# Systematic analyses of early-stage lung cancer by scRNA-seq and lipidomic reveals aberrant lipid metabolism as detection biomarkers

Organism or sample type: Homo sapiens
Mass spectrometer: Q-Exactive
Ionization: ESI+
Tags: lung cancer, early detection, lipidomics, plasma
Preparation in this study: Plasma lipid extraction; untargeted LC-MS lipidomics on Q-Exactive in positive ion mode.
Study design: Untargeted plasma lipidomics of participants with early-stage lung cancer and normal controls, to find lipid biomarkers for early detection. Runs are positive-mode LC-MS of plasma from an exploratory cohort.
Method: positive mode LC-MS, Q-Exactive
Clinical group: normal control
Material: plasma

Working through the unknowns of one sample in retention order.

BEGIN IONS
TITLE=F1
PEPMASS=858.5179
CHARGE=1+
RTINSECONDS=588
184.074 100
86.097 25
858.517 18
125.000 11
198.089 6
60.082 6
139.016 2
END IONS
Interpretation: Low-mass fragments fit 86.097 C5H12N+, 60.082 C3H10N+.

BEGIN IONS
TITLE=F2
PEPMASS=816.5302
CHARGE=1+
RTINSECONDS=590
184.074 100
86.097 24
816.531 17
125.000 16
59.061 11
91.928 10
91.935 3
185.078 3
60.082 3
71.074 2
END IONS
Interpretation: Low-mass fragments fit 86.097 C5H12N+, 59.061 C2H7N2+.

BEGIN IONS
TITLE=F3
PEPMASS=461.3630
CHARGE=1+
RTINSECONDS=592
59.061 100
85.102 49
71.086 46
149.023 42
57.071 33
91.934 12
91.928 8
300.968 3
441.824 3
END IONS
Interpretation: Likely formula C29H48O4 ([M+H]+, ion C29H49O4+). Likely class: Benzene and substituted derivatives.
Candidates for C29H48O4 [M+H]+, with the chance of each: CC(C)CCCCCCCCOC(=O)c1ccccc1C(=O)OCCCCCCCC(C)C 0.10; 1-O-decyl 2-O-undecyl benzene-1,2-dicarboxylate, CCCCCCCCCCCOC(=O)c1ccccc1C(=O)OCCCCCCCCCC 0.08; CC(C)CCCCCCCCCCOC(=O)c1ccccc1C(=O)OCCCCCC(C)C 0.05; 1-O-decyl 2-O-(9-methyldecyl) benzene-1,2-dicarboxylate, CCCCCCCCCCOC(=O)c1ccccc1C(=O)OCCCCCCCCC(C)C 0.04; 2-O-(8-methylnonyl) 1-O-undecyl benzene-1,2-dicarboxylate, CCCCCCCCCCCOC(=O)c1ccccc1C(=O)OCCCCCCCC(C)C 0.03; other 0.70
Fragment ions: m/z 57.071 C4H9+; m/z 71.086 C5H11+; m/z 85.102 C6H13+; m/z 149.023 C8H5O3+

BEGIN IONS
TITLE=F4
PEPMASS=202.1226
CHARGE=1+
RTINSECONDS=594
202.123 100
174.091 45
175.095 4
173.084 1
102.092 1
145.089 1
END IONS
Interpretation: Tentatively 6-ethoxy-2,4-dimethylquinoline, CCOc1ccc2nc(C)cc(C)c2c1 (C13H15NO, [M+H]+).
Candidates for C13H15NO [M+H]+, with the chance of each: 6-ethoxy-2,4-dimethylquinoline, CCOc1ccc2nc(C)cc(C)c2c1 0.66; other 0.34
Fragment ions: m/z 174.091 C11H12NO+ (C2H4 lost); m/z 202.123 precursor

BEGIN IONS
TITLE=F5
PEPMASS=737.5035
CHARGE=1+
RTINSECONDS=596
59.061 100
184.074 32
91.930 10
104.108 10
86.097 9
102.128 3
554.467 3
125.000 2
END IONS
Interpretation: Low-mass fragments fit 104.108 C5H14NO+, 86.097 C5H12N+, 59.061 C2H7N2+.

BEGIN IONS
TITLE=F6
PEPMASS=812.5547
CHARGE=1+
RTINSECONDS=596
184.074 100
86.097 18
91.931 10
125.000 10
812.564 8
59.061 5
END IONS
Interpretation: Low-mass fragments fit 86.097 C5H12N+, 59.061 C2H7N2+.

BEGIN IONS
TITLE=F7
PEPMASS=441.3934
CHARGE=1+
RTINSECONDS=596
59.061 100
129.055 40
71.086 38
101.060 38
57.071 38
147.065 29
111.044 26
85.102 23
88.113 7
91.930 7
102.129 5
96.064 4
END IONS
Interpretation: Likely formula C27H52O4 ([M+H]+, ion C27H53O4+). Likely class: Fatty Acyls.
Candidates for C27H52O4 [M+H]+, with the chance of each: CCCCCCCCCCCCCOC(=O)CCCCC(=O)OCCCCCCCC (in silico) 0.14; other 0.86
Fragment ions: m/z 57.071 C4H9+; m/z 71.086 C5H11+; m/z 85.102 C6H13+; m/z 101.060 C5H9O2+; m/z 111.044 C6H7O2+; m/z 129.055 C6H9O3+; m/z 147.065 C6H11O4+

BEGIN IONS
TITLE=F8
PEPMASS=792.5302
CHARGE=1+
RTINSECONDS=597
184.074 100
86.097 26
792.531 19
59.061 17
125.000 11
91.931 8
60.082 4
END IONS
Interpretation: Low-mass fragments fit 86.097 C5H12N+, 59.061 C2H7N2+.

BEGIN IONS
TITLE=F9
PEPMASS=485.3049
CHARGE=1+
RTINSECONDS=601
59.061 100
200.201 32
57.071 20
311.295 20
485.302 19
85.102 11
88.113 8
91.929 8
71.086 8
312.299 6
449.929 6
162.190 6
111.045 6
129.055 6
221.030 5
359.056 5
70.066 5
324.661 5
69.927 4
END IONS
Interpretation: Low-mass fragments fit 88.113 C5H14N+, 85.102 C6H13+, 71.086 C5H11+, 70.066 C4H8N+, 59.061 C2H7N2+, 57.071 C4H9+. Candidate ion formulas, none certain: C25H45N2O5S+ 0.18.

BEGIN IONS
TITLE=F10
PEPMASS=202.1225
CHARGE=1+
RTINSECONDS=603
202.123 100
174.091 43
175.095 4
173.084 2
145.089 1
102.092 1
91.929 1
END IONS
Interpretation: Tentatively 6-ethoxy-2,4-dimethylquinoline, CCOc1ccc2nc(C)cc(C)c2c1 (C13H15NO, [M+H]+). Likely class: Quinolines and derivatives.
Candidates for C13H15NO [M+H]+, with the chance of each: 6-ethoxy-2,4-dimethylquinoline, CCOc1ccc2nc(C)cc(C)c2c1 0.67; other 0.33
Fragment ions: m/z 174.091 C11H12NO+ (C2H4 lost); m/z 202.123 precursor

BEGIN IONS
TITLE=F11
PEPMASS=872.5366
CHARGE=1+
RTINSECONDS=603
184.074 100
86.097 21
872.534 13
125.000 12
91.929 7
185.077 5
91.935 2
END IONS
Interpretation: Tentative composition C47H80NNaO10P+. Another ion of the same compound would help confirm this.
Fragment ions: m/z 86.097 C5H12N+

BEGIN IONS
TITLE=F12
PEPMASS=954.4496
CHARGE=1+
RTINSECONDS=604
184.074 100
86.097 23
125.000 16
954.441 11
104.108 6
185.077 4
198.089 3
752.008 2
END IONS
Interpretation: Low-mass fragments fit 104.108 C5H14NO+, 86.097 C5H12N+.

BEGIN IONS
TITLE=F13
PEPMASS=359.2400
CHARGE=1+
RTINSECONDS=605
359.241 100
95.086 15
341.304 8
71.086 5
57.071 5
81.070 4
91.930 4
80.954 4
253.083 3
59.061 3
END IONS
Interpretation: Likely formula C17H36O6 ([M+Na]+, ion C17H36NaO6+). Likely class: Organooxygen compounds. Another ion of the same compound would help confirm this.
Fragment ions: m/z 57.071 C4H9+; m/z 71.086 C5H11+; m/z 81.070 C6H9+; m/z 95.086 C7H11+; m/z 359.241 precursor

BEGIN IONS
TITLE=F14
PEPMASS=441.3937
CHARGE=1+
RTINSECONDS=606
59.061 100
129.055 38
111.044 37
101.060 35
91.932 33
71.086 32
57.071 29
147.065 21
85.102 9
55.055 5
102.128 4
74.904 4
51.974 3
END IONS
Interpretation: Likely formula C27H52O4 ([M+H]+, ion C27H53O4+).
Candidates for C27H52O4 [M+H]+, with the chance of each: CCCCCCCCCCCCCOC(=O)CCCCC(=O)OCCCCCCCC (in silico) 0.14; other 0.86
Fragment ions: m/z 55.055 C4H7+; m/z 57.071 C4H9+; m/z 71.086 C5H11+; m/z 85.102 C6H13+; m/z 101.060 C5H9O2+; m/z 111.044 C6H7O2+; m/z 129.055 C6H9O3+; m/z 147.065 C6H11O4+

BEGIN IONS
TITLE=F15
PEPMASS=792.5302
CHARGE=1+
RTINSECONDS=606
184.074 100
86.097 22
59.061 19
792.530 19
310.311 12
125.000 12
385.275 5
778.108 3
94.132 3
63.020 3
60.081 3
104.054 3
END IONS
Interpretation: Low-mass fragments fit 86.097 C5H12N+, 59.061 C2H7N2+.
